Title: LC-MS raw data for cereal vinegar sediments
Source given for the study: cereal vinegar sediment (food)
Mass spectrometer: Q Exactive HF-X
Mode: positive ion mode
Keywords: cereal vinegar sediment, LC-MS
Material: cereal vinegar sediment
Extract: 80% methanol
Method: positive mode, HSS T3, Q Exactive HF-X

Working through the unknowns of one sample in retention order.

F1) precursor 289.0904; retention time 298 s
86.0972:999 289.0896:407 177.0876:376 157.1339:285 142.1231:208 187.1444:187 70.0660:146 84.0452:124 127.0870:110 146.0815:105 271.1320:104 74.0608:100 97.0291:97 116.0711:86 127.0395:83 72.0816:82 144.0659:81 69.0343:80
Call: Low-mass fragments fit 146.0815 C6H12NO3+, 144.0659 C6H10NO3+, 127.0870 C6H11N2O+, 127.0395 C6H7O3+, 116.0711 C5H10NO2+, 97.0291 C5H5O2+, 86.0972 C5H12N+, 84.0452 C4H6NO+, 74.0608 C3H8NO+, 72.0816 C4H10N+, 70.0660 C4H8N+, 69.0343 C4H5O+. Formula: undetermined. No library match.

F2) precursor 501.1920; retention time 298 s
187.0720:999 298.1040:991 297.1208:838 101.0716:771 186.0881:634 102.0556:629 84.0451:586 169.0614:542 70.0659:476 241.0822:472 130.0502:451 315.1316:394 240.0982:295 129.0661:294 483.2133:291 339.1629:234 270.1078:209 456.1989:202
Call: Low-mass fragments fit 169.0614 C7H9N2O3+, 130.0502 C5H8NO3+, 129.0661 C5H9N2O2+, 102.0556 C4H8NO2+, 101.0716 C4H9N2O+, 84.0451 C4H6NO+, 70.0659 C4H8N+. Formula: undetermined. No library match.

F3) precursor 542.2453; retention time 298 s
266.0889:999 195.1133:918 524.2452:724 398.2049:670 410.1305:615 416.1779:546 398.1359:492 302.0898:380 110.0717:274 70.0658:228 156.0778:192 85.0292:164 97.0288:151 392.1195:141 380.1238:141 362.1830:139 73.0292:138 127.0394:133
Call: Losses from the precursor: C6H12O6 to 362.1830. Low-mass fragments fit 156.0778 C6H10N3O2+, 127.0394 C6H7O3+, 110.0717 C5H8N3+, 97.0288 C5H5O2+, 85.0292 C4H5O2+, 73.0292 C3H5O2+, 70.0658 C4H8N+. Formula: undetermined. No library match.

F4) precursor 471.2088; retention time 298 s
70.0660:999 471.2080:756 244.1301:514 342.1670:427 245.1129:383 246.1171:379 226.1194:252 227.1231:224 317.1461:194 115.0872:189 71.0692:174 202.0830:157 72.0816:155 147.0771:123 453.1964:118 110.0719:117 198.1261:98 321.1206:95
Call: Losses from the precursor: C5H7NO3 to 342.1670. Low-mass fragments fit 147.0771 C5H11N2O3+, 115.0872 C5H11N2O+, 110.0719 C5H8N3+, 72.0816 C4H10N+, 70.0660 C4H8N+. Formula: undetermined. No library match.

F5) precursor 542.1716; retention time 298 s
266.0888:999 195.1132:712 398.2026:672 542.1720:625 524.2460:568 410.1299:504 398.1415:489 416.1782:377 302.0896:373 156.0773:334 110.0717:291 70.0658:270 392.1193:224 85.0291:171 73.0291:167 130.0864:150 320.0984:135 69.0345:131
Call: Low-mass fragments fit 156.0773 C6H10N3O2+, 130.0864 C6H12NO2+, 110.0717 C5H8N3+, 85.0291 C4H5O2+, 73.0291 C3H5O2+, 70.0658 C4H8N+. Formula: undetermined. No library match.

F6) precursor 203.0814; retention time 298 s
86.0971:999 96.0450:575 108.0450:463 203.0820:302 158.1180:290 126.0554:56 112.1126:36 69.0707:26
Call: Low-mass fragments fit 126.0554 C6H8NO2+, 108.0450 C6H6NO+, 96.0450 C5H6NO+. Formula: undetermined. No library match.

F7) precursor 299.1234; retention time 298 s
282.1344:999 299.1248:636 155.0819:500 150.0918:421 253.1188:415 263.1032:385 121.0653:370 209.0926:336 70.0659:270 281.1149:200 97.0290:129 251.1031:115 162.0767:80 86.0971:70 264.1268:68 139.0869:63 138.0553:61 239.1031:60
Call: Ion formula probably C13H19N2O6+. This ion alone may not settle the call.
Peak assignments: 70.0659: C4H8N+ | 86.0971: C5H12N+ | 97.0290: C5H5O2+ | 121.0653: C8H9O+ (loss of C5H10N2O5) | 138.0553: C7H8NO2+ (loss of C6H11NO4) | 139.0869: C7H11N2O+ (loss of C6H8O5) | 150.0918: C9H12NO+ (loss of C4H7NO5) | 155.0819: C7H11N2O2+ (loss of C6H8O4) | 162.0767: C6H12NO4+ (loss of C7H7NO2) | 209.0926: C10H13N2O3+ (loss of C3H6O3) | 239.1031: C11H15N2O4+ (loss of C2H4O2) | 251.1031: C12H15N2O4+ (loss of CH4O2) | 253.1188: C12H17N2O4+ (loss of CH2O2) | 263.1032: C13H15N2O4+ (loss of 2 H2O) | 281.1149: C13H17N2O5+ (loss of H2O) | 299.1248: C13H19N2O6+ (precursor)

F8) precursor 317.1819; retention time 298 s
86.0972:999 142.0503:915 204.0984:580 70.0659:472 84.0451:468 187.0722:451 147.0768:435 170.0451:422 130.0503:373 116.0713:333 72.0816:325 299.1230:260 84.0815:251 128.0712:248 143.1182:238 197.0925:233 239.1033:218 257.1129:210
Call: Low-mass fragments fit 147.0768 C5H11N2O3+, 143.1182 C7H15N2O+, 142.0503 C6H8NO3+, 130.0503 C5H8NO3+, 128.0712 C6H10NO2+, 116.0713 C5H10NO2+, 86.0972 C5H12N+, 84.0815 C5H10N+, 84.0451 C4H6NO+, 72.0816 C4H10N+, 70.0659 C4H8N+. Formula: undetermined. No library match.

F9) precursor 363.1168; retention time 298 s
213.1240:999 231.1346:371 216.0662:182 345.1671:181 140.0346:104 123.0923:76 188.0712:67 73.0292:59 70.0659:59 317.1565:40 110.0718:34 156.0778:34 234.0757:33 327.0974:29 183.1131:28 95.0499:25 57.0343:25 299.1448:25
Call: Low-mass fragments fit 140.0346 C6H6NO3+, 123.0923 C7H11N2+, 73.0292 C3H5O2+, 70.0659 C4H8N+. Formula: undetermined. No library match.

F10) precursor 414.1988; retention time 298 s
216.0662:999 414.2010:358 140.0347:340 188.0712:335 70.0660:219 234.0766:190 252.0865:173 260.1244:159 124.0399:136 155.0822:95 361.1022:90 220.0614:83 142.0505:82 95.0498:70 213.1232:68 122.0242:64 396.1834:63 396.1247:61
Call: Low-mass fragments fit 155.0822 C7H11N2O2+, 142.0505 C6H8NO3+, 140.0347 C6H6NO3+, 124.0399 C6H6NO2+, 95.0498 C6H7O+, 70.0660 C4H8N+. Formula: undetermined. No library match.

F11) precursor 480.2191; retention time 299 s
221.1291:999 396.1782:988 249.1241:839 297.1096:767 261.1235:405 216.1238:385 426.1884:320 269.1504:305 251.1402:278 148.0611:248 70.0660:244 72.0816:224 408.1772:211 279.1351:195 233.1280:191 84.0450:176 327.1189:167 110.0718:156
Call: Losses from the precursor: 3 H2O to 426.1884. Low-mass fragments fit 148.0611 C5H10NO4+, 110.0718 C5H8N3+, 84.0450 C4H6NO+, 72.0816 C4H10N+. Formula: undetermined. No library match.

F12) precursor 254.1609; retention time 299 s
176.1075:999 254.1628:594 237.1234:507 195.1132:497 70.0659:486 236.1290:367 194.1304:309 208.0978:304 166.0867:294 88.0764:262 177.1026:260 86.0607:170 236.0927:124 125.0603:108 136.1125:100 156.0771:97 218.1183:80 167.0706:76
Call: Ion formula probably C11H20N5O2+. The call may need more than this one scan.
Peak assignments: 70.0659: C4H8N+ (loss of C7H12N4O2) | 86.0607: C4H8NO+ (loss of C7H12N4O) | 88.0764: C4H10NO+ (loss of C7H10N4O) | 125.0603: C7H9O2+ (loss of C4H11N5) | 136.1125: C9H14N+ (loss of C2H6N4O2) | 156.0771: C6H10N3O2+ (loss of C5H10N2) | 166.0867: C9H12NO2+ (loss of C2H8N4) | 177.1026: C10H13N2O+ (loss of CH7N3O) | 194.1304: C10H16N3O+ (loss of CH4N2O) | 195.1132: C10H15N2O2+ (loss of CH5N3) | 254.1628: C11H20N5O2+ (precursor)
Candidates for C11H19N5O2 [M+H]+, with the chance of each: 0.30 Verpacamide A, NC(N)=NCCCC1NC(=O)C2CCCN2C1=O | 0.70 not listed

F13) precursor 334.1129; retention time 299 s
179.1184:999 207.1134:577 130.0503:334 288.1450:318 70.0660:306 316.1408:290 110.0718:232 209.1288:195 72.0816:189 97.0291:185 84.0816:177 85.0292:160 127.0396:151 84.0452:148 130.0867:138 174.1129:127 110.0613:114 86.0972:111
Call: Low-mass fragments fit 174.1129 C8H16NO3+, 130.0867 C6H12NO2+, 130.0503 C5H8NO3+, 127.0396 C6H7O3+, 110.0718 C5H8N3+, 97.0291 C5H5O2+, 86.0972 C5H12N+, 85.0292 C4H5O2+, 84.0816 C5H10N+, 84.0452 C4H6NO+, 72.0816 C4H10N+, 70.0660 C4H8N+. Formula: undetermined. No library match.

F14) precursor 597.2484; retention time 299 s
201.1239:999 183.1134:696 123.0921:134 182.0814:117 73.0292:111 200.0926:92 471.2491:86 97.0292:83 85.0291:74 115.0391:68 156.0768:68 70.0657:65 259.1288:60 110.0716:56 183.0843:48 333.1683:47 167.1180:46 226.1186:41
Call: Low-mass fragments fit 123.0921 C7H11N2+, 115.0391 C5H7O3+, 110.0716 C5H8N3+, 97.0292 C5H5O2+, 85.0291 C4H5O2+, 73.0292 C3H5O2+, 70.0657 C4H8N+. Formula: undetermined. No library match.

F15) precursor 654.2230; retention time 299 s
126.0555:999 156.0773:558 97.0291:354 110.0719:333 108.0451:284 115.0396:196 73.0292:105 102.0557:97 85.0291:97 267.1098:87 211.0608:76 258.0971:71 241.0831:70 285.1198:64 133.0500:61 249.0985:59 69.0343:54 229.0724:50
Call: Low-mass fragments fit 156.0773 C6H10N3O2+, 133.0500 C5H9O4+, 126.0555 C6H8NO2+, 115.0396 C5H7O3+, 110.0719 C5H8N3+, 108.0451 C6H6NO+, 102.0557 C4H8NO2+, 97.0291 C5H5O2+, 85.0291 C4H5O2+, 73.0292 C3H5O2+, 69.0343 C4H5O+. Formula: undetermined. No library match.

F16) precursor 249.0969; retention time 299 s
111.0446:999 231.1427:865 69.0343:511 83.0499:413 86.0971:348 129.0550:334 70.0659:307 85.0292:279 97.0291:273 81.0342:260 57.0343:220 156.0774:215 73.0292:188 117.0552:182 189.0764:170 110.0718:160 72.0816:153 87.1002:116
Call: Losses from the precursor: C2H4O2 to 189.0764, C5H8O4 to 117.0552, C6H12O6 to 69.0343. Low-mass fragments fit 156.0774 C6H10N3O2+, 129.0550 C6H9O3+, 117.0552 C5H9O3+, 111.0446 C6H7O2+, 110.0718 C5H8N3+, 97.0291 C5H5O2+, 86.0971 C5H12N+, 85.0292 C4H5O2+, 83.0499 C5H7O+, 81.0342 C5H5O+, 73.0292 C3H5O2+, 72.0816 C4H10N+, 70.0659 C4H8N+, 69.0343 C4H5O+, 57.0343 C3H5O+. Formula: undetermined. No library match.

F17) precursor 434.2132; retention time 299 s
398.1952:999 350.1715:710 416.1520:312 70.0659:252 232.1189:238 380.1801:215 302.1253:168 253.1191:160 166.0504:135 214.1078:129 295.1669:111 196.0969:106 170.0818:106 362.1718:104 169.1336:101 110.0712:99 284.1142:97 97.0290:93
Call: Losses from the precursor: 2 H2O to 398.1952. Low-mass fragments fit 170.0818 C8H12NO3+, 110.0712 C5H8N3+, 97.0290 C5H5O2+, 70.0659 C4H8N+. Formula: undetermined. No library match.

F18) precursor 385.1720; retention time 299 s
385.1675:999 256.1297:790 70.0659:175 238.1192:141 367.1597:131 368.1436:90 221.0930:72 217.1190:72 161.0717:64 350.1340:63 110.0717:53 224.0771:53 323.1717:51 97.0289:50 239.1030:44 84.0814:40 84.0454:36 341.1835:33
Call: Losses from the precursor: C5H7NO3 to 256.1297. Ranked ion formulas (unconfirmed): C16H25N4O7+ (80% of fragment height). If right, neutral C16H24N4O7, [M+H]+. Assuming C16H25N4O7+: fragments: 341.1835 C15H25N4O5+, 323.1717 C15H23N4O4+, 256.1297 C11H18N3O4+, 239.1030 C11H15N2O4+, 238.1192 C11H16N3O3+, 224.0771 C7H14NO7+, 221.0930 C11H13N2O3+, 217.1190 C9H17N2O4+, 161.0717 C9H9N2O+, 110.0717 C5H8N3+, 97.0289 C5H5O2+, 84.0814 C5H10N+, 84.0454 C4H6NO+, 70.0659 C4H8N+. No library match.

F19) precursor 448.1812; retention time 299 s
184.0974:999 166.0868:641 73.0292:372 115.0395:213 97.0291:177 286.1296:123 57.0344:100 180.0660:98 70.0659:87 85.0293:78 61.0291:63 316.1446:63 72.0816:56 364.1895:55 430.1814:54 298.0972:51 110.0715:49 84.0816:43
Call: Ion formula probably C19H30NO11+.
Peak assignments: 57.0344: C3H5O+ | 61.0291: C2H5O2+ | 70.0659: C4H8N+ | 72.0816: C4H10N+ | 73.0292: C3H5O2+ | 84.0816: C5H10N+ | 85.0293: C4H5O2+ | 97.0291: C5H5O2+ | 115.0395: C5H7O3+ | 166.0868: C9H12NO2+ | 180.0660: C9H10NO3+ | 184.0974: C9H14NO3+ | 286.1296: C13H20NO6+ (loss of C6H10O5)

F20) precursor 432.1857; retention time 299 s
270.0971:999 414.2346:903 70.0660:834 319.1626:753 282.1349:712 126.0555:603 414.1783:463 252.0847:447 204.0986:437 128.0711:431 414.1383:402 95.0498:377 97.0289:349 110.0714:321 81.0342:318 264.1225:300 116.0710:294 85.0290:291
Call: Ion formula probably C19H30NO10+.
Peak assignments: 70.0660: C4H8N+ | 81.0342: C5H5O+ | 85.0290: C4H5O2+ | 95.0498: C6H7O+ | 97.0289: C5H5O2+ | 116.0710: C5H10NO2+ | 126.0555: C6H8NO2+ | 128.0711: C6H10NO2+ | 282.1349: C14H20NO5+ (loss of C5H10O5) | 414.1783: C19H28NO9+ (loss of H2O)

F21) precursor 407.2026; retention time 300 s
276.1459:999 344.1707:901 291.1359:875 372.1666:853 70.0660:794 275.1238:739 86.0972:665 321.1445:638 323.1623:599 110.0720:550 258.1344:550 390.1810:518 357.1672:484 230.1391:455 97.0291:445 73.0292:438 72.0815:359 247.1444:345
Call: Ion formula probably C17H31N2O9+. A better scan would help confirm this.
Peak assignments: 70.0660: C4H8N+ | 72.0815: C4H10N+ | 73.0292: C3H5O2+ | 86.0972: C5H12N+ | 97.0291: C5H5O2+ | 230.1391: C11H20NO4+ (loss of C6H11NO5) | 247.1444: C14H19N2O2+ (loss of C3H12O7) | 258.1344: C12H20NO5+ (loss of C5H11NO4) | 276.1459: C12H22NO6+ (loss of C5H9NO3) | 291.1359: C15H19N2O4+ (loss of C2H12O5) | 323.1623: C16H23N2O5+ (loss of CH8O4) | 344.1707: C16H26NO7+ (loss of CH5NO2) | 357.1672: C16H25N2O7+ (loss of CH6O2) | 372.1666: C17H26NO8+ (loss of H2O + NH3)

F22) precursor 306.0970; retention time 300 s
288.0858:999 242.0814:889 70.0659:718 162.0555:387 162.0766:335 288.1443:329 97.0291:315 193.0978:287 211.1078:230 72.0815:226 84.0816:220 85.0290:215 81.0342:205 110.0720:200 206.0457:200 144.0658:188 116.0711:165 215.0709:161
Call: Ion formula probably C15H16NO6+.
Peak assignments: 70.0659: C4H8N+ | 72.0815: C4H10N+ | 81.0342: C5H5O+ | 84.0816: C5H10N+ | 85.0290: C4H5O2+ | 97.0291: C5H5O2+ | 116.0711: C5H10NO2+ (loss of C10H6O4) | 144.0658: C6H10NO3+ (loss of C9H6O3) | 162.0555: C9H8NO2+ (loss of C6H8O4) | 206.0457: C10H8NO4+ (loss of C5H8O2) | 215.0709: C13H11O3+ (loss of C2H5NO3) | 242.0814: C14H12NO3+ (loss of CH2O2 + H2O)

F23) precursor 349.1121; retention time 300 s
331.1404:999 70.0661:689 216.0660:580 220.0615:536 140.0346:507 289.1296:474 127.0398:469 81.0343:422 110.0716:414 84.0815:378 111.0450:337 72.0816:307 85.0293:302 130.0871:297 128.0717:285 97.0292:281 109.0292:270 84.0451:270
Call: Low-mass fragments fit 140.0346 C6H6NO3+, 130.0871 C6H12NO2+, 128.0717 C6H10NO2+, 127.0398 C6H7O3+, 111.0450 C6H7O2+, 110.0716 C5H8N3+, 109.0292 C6H5O2+, 97.0292 C5H5O2+, 85.0293 C4H5O2+, 84.0815 C5H10N+, 84.0451 C4H6NO+, 81.0343 C5H5O+, 72.0816 C4H10N+. Formula: undetermined. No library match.

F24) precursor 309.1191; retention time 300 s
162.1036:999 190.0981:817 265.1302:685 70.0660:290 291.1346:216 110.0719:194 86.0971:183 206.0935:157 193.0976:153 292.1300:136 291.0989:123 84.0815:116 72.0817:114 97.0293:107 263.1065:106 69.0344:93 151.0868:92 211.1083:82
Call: Losses from the precursor: CO2 to 265.1302. Low-mass fragments fit 162.1036 C9H12N3+, 110.0719 C5H8N3+, 97.0293 C5H5O2+, 86.0971 C5H12N+, 84.0815 C5H10N+, 72.0817 C4H10N+, 70.0660 C4H8N+. Ranked ion formulas (unconfirmed): C13H17N4O5+ (80% of fragment height). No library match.

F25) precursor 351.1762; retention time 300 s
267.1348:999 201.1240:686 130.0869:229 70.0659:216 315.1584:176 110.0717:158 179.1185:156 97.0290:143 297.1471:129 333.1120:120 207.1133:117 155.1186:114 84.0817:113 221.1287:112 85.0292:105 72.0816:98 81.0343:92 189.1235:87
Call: Ion C14H27N2O8+, likely [M+H]+ of C14H26N2O8; structure open.
Peak assignments: 70.0659: C4H8N+ | 72.0816: C4H10N+ | 81.0343: C5H5O+ | 84.0817: C5H10N+ | 85.0292: C4H5O2+ | 97.0290: C5H5O2+ | 130.0869: C6H12NO2+ | 155.1186: C8H15N2O+ (loss of C6H12O7) | 179.1185: C10H15N2O+ (loss of C4H12O7) | 189.1235: C8H17N2O3+ (loss of C6H10O5) | 201.1240: C9H17N2O3+ (loss of C5H10O5) | 207.1133: C11H15N2O2+ (loss of C3H12O6) | 221.1287: C12H17N2O2+ (loss of C2H10O6) | 267.1348: C13H19N2O4+ (loss of CH8O4)
